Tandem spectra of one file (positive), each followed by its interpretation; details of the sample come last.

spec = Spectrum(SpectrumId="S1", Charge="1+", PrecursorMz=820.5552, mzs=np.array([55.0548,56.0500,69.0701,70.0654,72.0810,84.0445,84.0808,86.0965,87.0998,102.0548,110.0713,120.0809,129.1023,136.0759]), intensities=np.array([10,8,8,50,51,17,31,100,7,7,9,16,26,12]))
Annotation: Small ions: 120.0809 C8H10N+, 102.0548 C4H8NO2+, 86.0965 C5H12N+, 84.0808 C5H10N+, 84.0445 C4H6NO+, 72.0810 C4H10N+, 70.0654 C4H8N+, 69.0701 C5H9+, 56.0500 C3H6N+, 55.0548 C4H7+. No confident formula. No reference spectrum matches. RT 290 s.

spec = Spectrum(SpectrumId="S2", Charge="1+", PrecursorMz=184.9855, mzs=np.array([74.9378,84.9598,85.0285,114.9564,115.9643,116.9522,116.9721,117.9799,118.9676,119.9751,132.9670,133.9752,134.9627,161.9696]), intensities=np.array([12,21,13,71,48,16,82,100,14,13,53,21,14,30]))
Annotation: Reads as inorganic or metal-containing ion. Estimated probability 0.80. RT 301 s.

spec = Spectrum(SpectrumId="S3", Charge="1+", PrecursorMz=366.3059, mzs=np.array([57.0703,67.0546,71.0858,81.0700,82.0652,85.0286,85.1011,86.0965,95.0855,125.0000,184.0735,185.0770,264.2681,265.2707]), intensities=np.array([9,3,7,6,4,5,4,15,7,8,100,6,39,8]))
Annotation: Small ions: 95.0855 C7H11+, 86.0965 C5H12N+, 85.0286 C4H5O2+, 81.0700 C6H9+, 71.0858 C5H11+, 57.0703 C4H9+. No confident formula. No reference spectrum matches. RT 317 s.

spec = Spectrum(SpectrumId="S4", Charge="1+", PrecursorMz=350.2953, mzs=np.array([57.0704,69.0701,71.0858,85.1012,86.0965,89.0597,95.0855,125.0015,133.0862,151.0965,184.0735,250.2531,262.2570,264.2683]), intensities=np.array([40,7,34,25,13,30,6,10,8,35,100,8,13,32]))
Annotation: Small ions: 95.0855 C7H11+, 89.0597 C4H9O2+, 86.0965 C5H12N+, 85.1012 C6H13+, 71.0858 C5H11+, 69.0701 C5H9+, 57.0704 C4H9+. No confident formula. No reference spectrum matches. RT 332 s.

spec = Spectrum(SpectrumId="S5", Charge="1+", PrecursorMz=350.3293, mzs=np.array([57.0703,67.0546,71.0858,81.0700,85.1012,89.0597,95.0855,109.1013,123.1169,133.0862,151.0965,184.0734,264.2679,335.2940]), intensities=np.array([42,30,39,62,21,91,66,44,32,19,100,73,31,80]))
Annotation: Small ions: 123.1169 C9H15+, 109.1013 C8H13+, 95.0855 C7H11+, 89.0597 C4H9O2+, 85.1012 C6H13+, 81.0700 C6H9+, 71.0858 C5H11+, 67.0546 C5H7+, 57.0703 C4H9+. No confident formula. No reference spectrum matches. RT 338 s.

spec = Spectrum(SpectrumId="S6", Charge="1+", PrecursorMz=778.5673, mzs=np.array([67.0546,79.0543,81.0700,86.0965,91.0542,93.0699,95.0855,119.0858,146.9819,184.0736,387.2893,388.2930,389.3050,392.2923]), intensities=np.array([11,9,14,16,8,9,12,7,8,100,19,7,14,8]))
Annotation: Ion formula probably C45H79NO7P+. Likely class: Glycerophospholipids. What was isolated is the M+2 isotope of that ion. Estimated probability 0.86. RT 339 s.

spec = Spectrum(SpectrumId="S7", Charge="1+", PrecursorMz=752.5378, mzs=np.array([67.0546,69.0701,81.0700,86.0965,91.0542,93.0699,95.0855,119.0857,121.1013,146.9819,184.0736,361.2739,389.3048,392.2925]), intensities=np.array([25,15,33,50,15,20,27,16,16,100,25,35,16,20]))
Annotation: Small ions: 121.1013 C9H13+, 119.0857 C9H11+, 95.0855 C7H11+, 93.0699 C7H9+, 91.0542 C7H7+, 86.0965 C5H12N+, 81.0700 C6H9+, 69.0701 C5H9+, 67.0546 C5H7+. No confident formula. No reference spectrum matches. RT 351 s.

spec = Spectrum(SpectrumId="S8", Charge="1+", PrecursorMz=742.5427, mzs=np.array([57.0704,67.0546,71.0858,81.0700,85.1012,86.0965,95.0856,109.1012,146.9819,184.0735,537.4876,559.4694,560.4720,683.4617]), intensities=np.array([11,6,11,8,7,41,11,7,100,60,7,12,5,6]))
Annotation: Ion formula probably C41H77NO8P+. Estimated probability 0.75. RT 362 s.
Fragment ions: 57.0704: C4H9+; 67.0546: C5H7+; 71.0858: C5H11+; 81.0700: C6H9+; 85.1012: C6H13+; 86.0965: C5H12N+; 95.0856: C7H11+; 109.1012: C8H13+; 184.0735: C5H15NO4P+; 537.4876: C34H65O4+; 559.4694: C36H63O4+; 683.4617: C38H68O8P+ (C3H9N lost)

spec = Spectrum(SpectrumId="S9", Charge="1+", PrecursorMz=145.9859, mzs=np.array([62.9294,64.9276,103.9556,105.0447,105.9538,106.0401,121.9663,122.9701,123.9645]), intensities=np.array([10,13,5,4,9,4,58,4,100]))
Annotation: Reads as inorganic or metal-containing ion. Estimated probability 0.80. RT 386 s.

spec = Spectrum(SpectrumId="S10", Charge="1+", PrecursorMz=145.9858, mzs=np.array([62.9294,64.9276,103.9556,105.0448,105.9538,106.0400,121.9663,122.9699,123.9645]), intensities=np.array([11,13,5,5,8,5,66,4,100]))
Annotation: Reads as inorganic or metal-containing ion. Estimated probability 0.80. RT 423 s.

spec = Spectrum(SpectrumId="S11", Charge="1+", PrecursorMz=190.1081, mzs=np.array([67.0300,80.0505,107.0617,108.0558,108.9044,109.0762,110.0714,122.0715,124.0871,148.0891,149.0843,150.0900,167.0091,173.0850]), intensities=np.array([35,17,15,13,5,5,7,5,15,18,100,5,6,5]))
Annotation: Composition C9H12N5+; not identified further. Much of the strong signal is not assigned to this ion. RT 436 s.

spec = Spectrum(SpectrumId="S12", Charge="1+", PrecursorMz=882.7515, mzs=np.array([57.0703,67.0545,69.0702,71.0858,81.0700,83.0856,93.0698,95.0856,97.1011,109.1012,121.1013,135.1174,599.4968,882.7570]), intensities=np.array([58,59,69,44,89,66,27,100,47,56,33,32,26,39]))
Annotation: Ion formula probably C56H100NO6+. Estimated probability 0.68. RT 443 s.
Fragment ions: 57.0703: C4H9+; 67.0545: C5H7+; 69.0702: C5H9+; 71.0858: C5H11+; 81.0700: C6H9+; 83.0856: C6H11+; 93.0698: C7H9+; 95.0856: C7H11+; 97.1011: C7H13+; 109.1012: C8H13+; 121.1013: C9H13+; 135.1174: C10H15+; 882.7570: C56H100NO6+ (precursor)

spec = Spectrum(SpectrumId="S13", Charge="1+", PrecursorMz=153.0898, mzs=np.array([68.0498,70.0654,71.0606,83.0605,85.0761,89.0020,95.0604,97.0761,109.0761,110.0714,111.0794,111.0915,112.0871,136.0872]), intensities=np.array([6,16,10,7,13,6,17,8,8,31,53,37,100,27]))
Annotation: Precursor loses C2H2O to 111.0794. Small ions: 111.0915 C6H11N2+, 109.0761 C6H9N2+, 97.0761 C5H9N2+, 95.0604 C5H7N2+, 85.0761 C4H9N2+, 83.0605 C4H7N2+. No confident formula. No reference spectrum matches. RT 464 s.

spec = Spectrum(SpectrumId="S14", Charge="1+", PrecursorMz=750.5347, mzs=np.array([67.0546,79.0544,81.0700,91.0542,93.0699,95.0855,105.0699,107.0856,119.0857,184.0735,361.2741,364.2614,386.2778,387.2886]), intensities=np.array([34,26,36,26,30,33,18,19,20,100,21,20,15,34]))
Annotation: Small ions: 119.0857 C9H11+, 107.0856 C8H11+, 105.0699 C8H9+, 95.0855 C7H11+, 93.0699 C7H9+, 91.0542 C7H7+, 81.0700 C6H9+, 79.0544 C6H7+, 67.0546 C5H7+. No confident formula. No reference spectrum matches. RT 464 s.

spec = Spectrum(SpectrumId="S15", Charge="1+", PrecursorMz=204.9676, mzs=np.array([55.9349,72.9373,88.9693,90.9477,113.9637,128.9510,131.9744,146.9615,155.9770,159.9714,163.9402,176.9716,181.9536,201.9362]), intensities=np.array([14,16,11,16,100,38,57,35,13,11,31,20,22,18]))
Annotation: Reads as inorganic or metal-containing ion. Estimated probability 0.80. RT 484 s.

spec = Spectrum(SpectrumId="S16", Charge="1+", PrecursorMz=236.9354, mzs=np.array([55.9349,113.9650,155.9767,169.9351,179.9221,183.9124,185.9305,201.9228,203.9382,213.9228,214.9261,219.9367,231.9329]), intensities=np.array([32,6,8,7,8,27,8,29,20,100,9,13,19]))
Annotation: Reads as inorganic or metal-containing ion. Estimated probability 0.80. RT 493 s.

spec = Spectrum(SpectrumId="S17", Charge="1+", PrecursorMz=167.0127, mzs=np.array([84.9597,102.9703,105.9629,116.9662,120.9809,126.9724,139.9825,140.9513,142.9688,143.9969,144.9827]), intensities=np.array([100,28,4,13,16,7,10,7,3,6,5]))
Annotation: Reads as inorganic or metal-containing ion. Estimated probability 0.80. RT 520 s.

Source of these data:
Species: Mus musculus
Instrument: Q-Exactive
Preparation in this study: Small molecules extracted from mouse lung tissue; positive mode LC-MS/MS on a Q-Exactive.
Material: lung tissue
Method: positive mode LC-MS/MS, Q-Exactive
Setting: On counter
Time: 8 weeks
Treatment: air control
Genotype: LDLR knockout
Medium: high-fat diet
Latitude and longitude as deposited: 32.84 N, 117.26 W
Data set: Mouse Lung Tissue Extract
